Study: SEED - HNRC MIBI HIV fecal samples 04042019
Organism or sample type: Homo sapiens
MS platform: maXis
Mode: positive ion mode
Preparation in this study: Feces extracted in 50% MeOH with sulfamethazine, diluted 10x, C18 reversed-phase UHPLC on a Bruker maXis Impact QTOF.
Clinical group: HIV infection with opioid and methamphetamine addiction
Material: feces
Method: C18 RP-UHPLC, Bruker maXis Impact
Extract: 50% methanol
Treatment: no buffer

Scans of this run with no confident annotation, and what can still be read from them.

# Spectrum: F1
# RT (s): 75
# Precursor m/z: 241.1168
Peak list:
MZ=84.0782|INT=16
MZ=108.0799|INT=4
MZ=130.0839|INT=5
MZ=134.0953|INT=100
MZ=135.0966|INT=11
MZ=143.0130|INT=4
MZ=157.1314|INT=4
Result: By mass alone: 134.0953 C9H12N+. Candidate ion formulas, none certain: C11H17N2O4+ (score 0.28, explains 64%).

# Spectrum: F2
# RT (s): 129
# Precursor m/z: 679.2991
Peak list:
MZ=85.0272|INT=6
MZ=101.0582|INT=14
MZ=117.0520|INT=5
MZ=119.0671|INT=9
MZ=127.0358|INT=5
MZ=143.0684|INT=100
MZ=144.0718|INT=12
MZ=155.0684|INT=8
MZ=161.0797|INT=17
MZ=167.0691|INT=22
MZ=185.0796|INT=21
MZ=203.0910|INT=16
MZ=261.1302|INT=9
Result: Tentative composition C27H51O19+. This scan alone may not settle the call. (p = 0.70).
Peak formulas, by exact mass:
- 261.1302: C12H21O6+
- 185.0796: C9H13O4+
- 167.0691: C9H11O3+
- 161.0797: C7H13O4+
- 155.0684: C8H11O3+
- 143.0684: C7H11O3+
- 101.0582: C5H9O2+
- 85.0272: C4H5O2+

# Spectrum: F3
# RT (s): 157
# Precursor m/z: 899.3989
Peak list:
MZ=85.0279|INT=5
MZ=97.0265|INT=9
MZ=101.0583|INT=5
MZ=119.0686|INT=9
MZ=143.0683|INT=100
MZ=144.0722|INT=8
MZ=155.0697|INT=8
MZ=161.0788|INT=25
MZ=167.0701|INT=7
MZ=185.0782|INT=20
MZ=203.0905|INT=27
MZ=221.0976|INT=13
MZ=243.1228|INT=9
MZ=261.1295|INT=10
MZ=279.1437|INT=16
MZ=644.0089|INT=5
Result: By mass alone: 119.0686 C5H11O3+, 85.0279 C4H5O2+.

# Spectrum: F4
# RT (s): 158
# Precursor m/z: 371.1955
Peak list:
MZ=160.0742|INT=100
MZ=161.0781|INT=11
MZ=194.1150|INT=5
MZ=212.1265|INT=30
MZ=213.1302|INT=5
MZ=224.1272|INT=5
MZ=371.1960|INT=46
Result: Likely formula C21H26N2O4 ([M+H]+, ion C21H27N2O4+). Class: Yohimbine alkaloids. (p = 0.99).
Peak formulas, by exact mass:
- 371.1960: precursor
- 224.1272: C12H18NO3+
- 212.1265: C11H18NO3+
- 194.1150: C11H16NO2+
- 160.0742: C10H10NO+
Ranked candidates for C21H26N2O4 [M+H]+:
- COC(=O)C1C(O)CCC2CN3CCc4c([nH]c5ccc(O)cc45)C3CC21 6%
- COC(=O)C1C(O)CCC2CN3CCc4c(n(O)c5ccccc45)C3CC21 4%
- something else 90%

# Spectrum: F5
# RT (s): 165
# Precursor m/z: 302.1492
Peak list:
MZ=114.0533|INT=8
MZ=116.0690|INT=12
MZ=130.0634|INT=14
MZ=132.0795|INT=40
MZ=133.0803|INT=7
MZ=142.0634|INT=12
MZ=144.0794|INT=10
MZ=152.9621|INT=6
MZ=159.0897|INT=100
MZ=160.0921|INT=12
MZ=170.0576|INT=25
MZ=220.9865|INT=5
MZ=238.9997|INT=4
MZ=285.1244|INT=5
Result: Likely trp-pro, NC(Cc1c[nH]c2ccccc12)C(=O)N1CCCC1C(=O)O or a close isomer (C16H19N3O3, [M+H]+). (p = 0.84).
Peak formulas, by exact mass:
- 170.0576: C11H8NO+
- 159.0897: C10H11N2+
- 144.0794: C10H10N+
- 142.0634: C10H8N+
- 132.0795: C9H10N+
- 130.0634: C9H8N+
- 116.0690: C5H10NO2+
- 114.0533: C5H8NO2+
Ranked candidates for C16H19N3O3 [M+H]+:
- trp-pro, NC(Cc1c[nH]c2ccccc12)C(=O)N1CCCC1C(=O)O 84%
- something else 16%

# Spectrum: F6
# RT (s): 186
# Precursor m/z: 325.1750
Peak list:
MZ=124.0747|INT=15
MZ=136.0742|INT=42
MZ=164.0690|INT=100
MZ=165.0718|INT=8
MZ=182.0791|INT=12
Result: Tentative composition C16H25N2O5+. This spectrum alone may not be enough to confirm it. (p = 0.72).
Peak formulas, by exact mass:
- 182.0791: C9H12NO3+
- 164.0690: C9H10NO2+
- 136.0742: C8H10NO+
- 124.0747: C7H10NO+

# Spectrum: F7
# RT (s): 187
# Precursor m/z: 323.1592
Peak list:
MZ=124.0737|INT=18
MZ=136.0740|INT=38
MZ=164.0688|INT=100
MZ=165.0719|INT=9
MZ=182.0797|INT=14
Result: Tentative composition C16H23N2O5+. (p = 0.51).
Peak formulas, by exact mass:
- 182.0797: C9H12NO3+
- 164.0688: C9H10NO2+
- 136.0740: C8H10NO+
- 124.0737: C7H10NO+

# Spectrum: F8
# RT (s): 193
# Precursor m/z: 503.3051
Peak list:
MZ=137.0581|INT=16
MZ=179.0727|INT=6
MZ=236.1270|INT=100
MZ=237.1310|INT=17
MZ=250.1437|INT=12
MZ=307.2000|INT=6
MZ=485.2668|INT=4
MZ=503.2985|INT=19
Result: Composition C22H47O12+; not identified further. This scan alone may not settle the call.

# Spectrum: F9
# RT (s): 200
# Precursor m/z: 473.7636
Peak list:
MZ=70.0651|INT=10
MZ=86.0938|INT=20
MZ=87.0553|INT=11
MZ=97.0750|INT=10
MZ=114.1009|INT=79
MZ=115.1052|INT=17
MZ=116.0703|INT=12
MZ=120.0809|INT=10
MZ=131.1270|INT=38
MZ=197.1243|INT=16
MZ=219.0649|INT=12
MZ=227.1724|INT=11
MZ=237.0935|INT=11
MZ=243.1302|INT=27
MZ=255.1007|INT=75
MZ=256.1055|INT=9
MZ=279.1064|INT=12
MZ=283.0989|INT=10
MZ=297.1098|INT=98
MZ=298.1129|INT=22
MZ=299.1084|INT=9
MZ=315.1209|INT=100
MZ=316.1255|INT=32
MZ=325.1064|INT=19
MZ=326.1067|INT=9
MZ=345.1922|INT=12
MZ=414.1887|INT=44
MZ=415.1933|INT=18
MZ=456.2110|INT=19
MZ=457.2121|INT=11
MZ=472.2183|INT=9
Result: By mass alone: 131.1270 C5H15N4+, 116.0703 C5H10NO2+, 97.0750 C5H9N2+, 87.0553 C3H7N2O+, 70.0651 C4H8N+.

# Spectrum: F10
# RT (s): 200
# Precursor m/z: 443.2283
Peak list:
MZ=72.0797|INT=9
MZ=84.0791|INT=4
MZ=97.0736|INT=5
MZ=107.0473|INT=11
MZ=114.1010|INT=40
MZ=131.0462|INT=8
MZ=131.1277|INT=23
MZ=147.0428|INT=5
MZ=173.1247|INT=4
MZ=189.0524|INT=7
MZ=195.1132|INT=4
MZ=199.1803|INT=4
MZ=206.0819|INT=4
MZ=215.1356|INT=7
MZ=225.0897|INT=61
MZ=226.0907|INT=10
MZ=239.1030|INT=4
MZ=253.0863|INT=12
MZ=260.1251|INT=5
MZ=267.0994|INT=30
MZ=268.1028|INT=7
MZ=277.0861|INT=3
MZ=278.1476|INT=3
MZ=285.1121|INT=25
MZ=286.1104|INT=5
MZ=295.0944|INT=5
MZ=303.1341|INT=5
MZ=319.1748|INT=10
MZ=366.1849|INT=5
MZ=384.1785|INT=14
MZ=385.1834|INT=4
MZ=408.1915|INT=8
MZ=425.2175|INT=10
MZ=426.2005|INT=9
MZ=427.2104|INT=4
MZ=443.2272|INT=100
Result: Likely formula C23H30N4O5 ([M+H]+, ion C23H31N4O5+). (p = 0.89).
Peak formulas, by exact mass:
- 443.2272: precursor
- 426.2005: C23H28N3O5+ (NH3 lost)
- 384.1785: C22H26NO5+ (CH5N3 lost)
- 303.1341: C21H19O2+
- 295.0944: C18H15O4+
- 285.1121: C20H15NO+•
- 278.1476: C14H20N3O3+
- 267.0994: C17H15O3+
- 260.1251: C15H18NO3+
- 239.1030: C16H15O2+
- 225.0897: C15H13O2+
- 215.1356: C10H19N2O3+
- 195.1132: C15H15+
- 189.0524: C11H9O3+
- 147.0428: C9H7O2+
- 131.1277: C5H15N4+
- 131.0462: C7H5N3+•
- 114.1010: C5H12N3+
- 107.0473: C7H7O+
- 84.0791: C5H10N+
- 72.0797: C4H10N+

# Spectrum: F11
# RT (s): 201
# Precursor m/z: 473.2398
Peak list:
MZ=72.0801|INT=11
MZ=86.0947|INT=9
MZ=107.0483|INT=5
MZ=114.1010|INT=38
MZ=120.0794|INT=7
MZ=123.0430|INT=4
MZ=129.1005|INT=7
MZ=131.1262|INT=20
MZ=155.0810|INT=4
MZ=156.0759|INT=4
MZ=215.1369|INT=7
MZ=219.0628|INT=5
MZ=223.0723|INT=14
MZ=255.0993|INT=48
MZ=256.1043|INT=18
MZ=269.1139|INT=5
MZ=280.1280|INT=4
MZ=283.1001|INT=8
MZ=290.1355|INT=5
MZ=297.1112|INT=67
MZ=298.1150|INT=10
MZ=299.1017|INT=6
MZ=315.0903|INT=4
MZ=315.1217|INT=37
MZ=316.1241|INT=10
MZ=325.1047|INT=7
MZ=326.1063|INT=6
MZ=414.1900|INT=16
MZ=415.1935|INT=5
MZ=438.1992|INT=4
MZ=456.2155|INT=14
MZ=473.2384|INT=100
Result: Tentative composition C24H33N4O6+. This spectrum alone may not be enough to confirm it. (p = 0.56).
Peak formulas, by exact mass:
- 473.2384: precursor
- 438.1992: C24H28N3O5+ (H2O + NH3 lost)
- 325.1047: C19H17O5+
- 290.1355: C16H20NO4+
- 283.1001: C11H15N4O5+
- 269.1139: C17H17O3+
- 255.0993: C16H15O3+
- 223.0723: C15H11O2+
- 215.1369: C10H19N2O3+
- 156.0759: C6H10N3O2+
- 155.0810: C7H11N2O2+
- 129.1005: C6H13N2O+
- 123.0430: C7H7O2+
- 120.0794: C8H10N+
- 114.1010: C5H12N3+
- 107.0483: C7H7O+
- 86.0947: C5H12N+
- 72.0801: C4H10N+
Ranked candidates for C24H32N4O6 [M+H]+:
- CC(C)C(NC(=O)C1CCCN1C(=O)C(Cc1ccccc1)NC(=O)C1CCC(=O)N1)C(=O)O (in silico) 11%
- something else 89%

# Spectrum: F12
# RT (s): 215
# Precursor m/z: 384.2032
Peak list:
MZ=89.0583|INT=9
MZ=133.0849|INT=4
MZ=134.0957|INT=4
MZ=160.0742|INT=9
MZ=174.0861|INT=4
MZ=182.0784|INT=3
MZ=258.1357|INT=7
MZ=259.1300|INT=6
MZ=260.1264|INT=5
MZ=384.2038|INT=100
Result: [M+Na]+ of C23H27N3O; best candidate, uncertain: Prenoxdiazine, c1ccc(C(Cc2noc(CCN3CCCCC3)n2)c2ccccc2)cc1. This scan alone may not settle the call. (p = 0.58).
Peak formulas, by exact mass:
- 384.2038: precursor
- 259.1300: C17H18NNa+•
- 182.0784: C10H11N2Na+•
- 174.0861: C9H13NNaO+
- 160.0742: C10H10NO+
- 134.0957: C9H12N+
Ranked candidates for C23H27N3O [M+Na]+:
- Prenoxdiazine, c1ccc(C(Cc2noc(CCN3CCCCC3)n2)c2ccccc2)cc1 58%
- something else 42%

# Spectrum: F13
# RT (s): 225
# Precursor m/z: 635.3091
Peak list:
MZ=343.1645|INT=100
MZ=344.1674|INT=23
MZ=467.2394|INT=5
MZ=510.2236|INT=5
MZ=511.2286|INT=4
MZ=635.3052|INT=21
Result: Tentative composition C34H43N4O8+. This scan alone may not settle the call. (p = 0.67).
Peak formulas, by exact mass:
- 635.3052: precursor
- 511.2286: C29H35O8+
- 510.2236: C32H32NO5+
- 343.1645: C24H23O2+

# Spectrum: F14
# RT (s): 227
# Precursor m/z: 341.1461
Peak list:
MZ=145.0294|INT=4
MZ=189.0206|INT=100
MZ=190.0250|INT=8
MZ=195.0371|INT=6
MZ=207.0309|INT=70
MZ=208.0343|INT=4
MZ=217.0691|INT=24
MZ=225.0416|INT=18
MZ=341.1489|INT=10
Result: Tentative composition C17H22N2NaO4+. This scan alone may not settle the call.

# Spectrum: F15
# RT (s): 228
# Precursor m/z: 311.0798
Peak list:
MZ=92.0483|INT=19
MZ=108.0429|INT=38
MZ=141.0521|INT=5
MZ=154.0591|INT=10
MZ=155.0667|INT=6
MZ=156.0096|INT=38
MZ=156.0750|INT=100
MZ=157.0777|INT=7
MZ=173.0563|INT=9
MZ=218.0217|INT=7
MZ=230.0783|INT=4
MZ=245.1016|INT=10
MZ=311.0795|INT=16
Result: [M+H]+ of C12H14N4O4S, probably Sulfadimethoxine, COc1cc(NS(=O)(=O)c2ccc(N)cc2)nc(OC)n1. (p = 0.79).
Peak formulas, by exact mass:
- 311.0795: precursor
- 245.1016: C12H13N4O2+ (H2O2S lost)
- 218.0217: C6H8N3O4S+ (piece *S(=O)(=O)Nc1cc(OC)nc(OC)n1)
- 156.0750: C6H10N3O2+ (piece *Nc1cc(OC)nc(OC)n1)
- 156.0096: C6H6NO2S+ (piece *S(=O)(=O)c1ccc(N)cc1)
- 154.0591: C6H8N3O2+ (piece *Nc1cc(OC)nc(OC)n1)
- 141.0521: C7H9O3+
- 108.0429: C6H6NO+
- 92.0483: C6H6N+ (piece *c1ccc(N)cc1)
Ranked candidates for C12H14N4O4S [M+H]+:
- Sulfadimethoxine, COc1cc(NS(=O)(=O)c2ccc(N)cc2)nc(OC)n1 79%
- sulphamoprine, COc1cc(OC)nc(NS(=O)(=O)c2ccc(N)cc2)n1 9%
- Sulfadoxine, COc1ncnc(NS(=O)(=O)c2ccc(N)cc2)c1OC 5%
- something else 7%
